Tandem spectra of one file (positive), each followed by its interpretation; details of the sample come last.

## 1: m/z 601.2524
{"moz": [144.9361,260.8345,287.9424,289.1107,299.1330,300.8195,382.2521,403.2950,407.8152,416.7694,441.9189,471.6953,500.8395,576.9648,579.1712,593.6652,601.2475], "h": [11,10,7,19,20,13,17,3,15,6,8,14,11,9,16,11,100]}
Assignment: Tentative composition C26H42NaO14+. Another ion of the same compound would help confirm this. Retention 4.1 min.

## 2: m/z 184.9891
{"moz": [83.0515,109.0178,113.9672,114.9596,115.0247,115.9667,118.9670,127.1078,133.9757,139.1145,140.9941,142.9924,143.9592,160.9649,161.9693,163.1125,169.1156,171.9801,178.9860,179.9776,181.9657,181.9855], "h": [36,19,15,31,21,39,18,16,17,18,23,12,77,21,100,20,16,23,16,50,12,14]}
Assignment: Likely inorganic or metal-containing ion. This scan alone may not settle the call. (p = 0.78). Retention 4.3 min.

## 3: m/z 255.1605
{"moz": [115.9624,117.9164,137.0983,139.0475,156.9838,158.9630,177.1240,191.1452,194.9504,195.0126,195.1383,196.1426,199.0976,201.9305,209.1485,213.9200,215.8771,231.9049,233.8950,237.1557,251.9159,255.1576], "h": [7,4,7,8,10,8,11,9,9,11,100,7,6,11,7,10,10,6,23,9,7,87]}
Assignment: Precursor loses C2H4O2 to 195.1383. Formula: undetermined. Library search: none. Retention 4.4 min.

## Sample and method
Sample origin: Homo sapiens
Instrument: maXis
Preparation in this study: Extraction followed a lab SOP for saliva extraction; LC-MS/MS on a maXis instrument.
Study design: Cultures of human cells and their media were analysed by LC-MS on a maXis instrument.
Sample metadata: method: maXis; material: cell culture
Study: Human cell cultures
Accession: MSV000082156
